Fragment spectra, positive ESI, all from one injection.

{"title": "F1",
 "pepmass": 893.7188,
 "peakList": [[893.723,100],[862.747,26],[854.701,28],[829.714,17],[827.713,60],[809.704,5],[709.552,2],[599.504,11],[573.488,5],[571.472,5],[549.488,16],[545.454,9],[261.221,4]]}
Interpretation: Tentative composition C57H97O7+. This ion alone may not settle the call. Estimated probability 0.67. It comes off at 9.0 min.

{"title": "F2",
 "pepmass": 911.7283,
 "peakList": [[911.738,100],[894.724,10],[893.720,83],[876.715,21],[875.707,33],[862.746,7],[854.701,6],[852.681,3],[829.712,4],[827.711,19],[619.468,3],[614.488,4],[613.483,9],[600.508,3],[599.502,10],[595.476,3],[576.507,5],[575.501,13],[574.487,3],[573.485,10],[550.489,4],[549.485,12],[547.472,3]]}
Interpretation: Neutral losses: H2O to 893.720, 2 H2O to 875.707. Tentative composition C55H100NaO8+. It comes off at 9.0 min.

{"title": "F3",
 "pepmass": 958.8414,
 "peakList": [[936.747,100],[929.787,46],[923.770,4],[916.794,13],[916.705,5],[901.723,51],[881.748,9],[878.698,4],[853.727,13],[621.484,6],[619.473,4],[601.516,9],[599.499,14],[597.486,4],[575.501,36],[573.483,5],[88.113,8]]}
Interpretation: Neutral losses: C3H6 to 916.794. Small ions: 88.113 C5H14N+. It comes off at 9.1 min.

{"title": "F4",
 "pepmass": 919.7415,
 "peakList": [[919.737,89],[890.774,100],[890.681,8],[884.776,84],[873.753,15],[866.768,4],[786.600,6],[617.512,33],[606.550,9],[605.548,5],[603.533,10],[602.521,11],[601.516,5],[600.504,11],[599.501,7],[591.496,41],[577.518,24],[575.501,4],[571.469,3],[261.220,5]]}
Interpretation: Tentative composition C57H100NaO7+. This ion alone may not settle the call. It comes off at 9.6 min.

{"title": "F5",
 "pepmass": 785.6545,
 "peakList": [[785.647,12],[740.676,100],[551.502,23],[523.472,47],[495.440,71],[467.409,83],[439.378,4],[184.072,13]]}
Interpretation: Tentative composition C45H90N2O6P+. It comes off at 9.8 min.

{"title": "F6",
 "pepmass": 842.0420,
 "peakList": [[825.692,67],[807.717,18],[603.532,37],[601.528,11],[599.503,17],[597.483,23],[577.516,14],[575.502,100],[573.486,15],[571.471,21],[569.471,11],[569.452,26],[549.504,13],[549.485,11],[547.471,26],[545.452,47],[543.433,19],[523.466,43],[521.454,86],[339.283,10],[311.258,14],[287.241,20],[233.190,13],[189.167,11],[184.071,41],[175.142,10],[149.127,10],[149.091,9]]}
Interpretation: Small ions: 149.127 C6H17N2O2+, 149.091 C5H13N2O3+. It comes off at 10.0 min.

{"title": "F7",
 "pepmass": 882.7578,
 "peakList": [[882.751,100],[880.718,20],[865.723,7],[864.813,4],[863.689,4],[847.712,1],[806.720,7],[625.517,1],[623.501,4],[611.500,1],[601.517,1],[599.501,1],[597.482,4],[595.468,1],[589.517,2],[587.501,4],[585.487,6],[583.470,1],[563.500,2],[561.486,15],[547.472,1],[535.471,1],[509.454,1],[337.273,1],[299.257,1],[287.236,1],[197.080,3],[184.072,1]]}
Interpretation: Main product ions: 865.723 C56H97O6+, 561.486 C36H65O4+. Tentative composition C56H100NO6+. Estimated probability 0.75. It comes off at 10.1 min.

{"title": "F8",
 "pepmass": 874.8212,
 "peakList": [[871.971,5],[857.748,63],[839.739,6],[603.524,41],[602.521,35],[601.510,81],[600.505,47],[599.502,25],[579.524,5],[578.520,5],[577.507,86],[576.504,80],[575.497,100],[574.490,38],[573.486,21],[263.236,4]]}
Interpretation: Tentative composition C56H108NO5+. It comes off at 10.2 min.

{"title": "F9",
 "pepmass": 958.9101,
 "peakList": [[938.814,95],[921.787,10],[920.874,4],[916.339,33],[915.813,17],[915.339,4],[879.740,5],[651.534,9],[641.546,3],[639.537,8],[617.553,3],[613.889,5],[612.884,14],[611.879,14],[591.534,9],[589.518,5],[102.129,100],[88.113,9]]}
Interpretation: Small ions: 102.129 C6H16N+, 88.113 C5H14N+. It comes off at 10.5 min.

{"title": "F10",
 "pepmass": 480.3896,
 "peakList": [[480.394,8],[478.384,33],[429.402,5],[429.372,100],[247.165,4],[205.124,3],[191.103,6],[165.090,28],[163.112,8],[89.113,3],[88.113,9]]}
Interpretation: Small ions: 163.112 C11H15O+, 88.113 C5H14N+. It comes off at 10.9 min.

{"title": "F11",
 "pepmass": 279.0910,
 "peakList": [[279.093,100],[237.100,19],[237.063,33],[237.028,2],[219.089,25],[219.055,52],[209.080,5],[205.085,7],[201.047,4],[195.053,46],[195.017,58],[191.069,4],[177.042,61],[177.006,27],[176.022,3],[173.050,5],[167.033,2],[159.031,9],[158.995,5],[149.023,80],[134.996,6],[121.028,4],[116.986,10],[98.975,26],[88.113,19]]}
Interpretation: Likely calcium adduct ion: CaC10H23O4S+. Estimated probability 0.68. It comes off at 14.2 min.

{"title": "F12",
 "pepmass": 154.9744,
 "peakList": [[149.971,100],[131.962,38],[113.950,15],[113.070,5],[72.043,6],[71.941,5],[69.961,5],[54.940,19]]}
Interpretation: Reads as inorganic or metal-containing ion. Estimated probability 0.80. It comes off at 15.3 min.

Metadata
Source: Homo sapiens
Sample: material: plasma
Title: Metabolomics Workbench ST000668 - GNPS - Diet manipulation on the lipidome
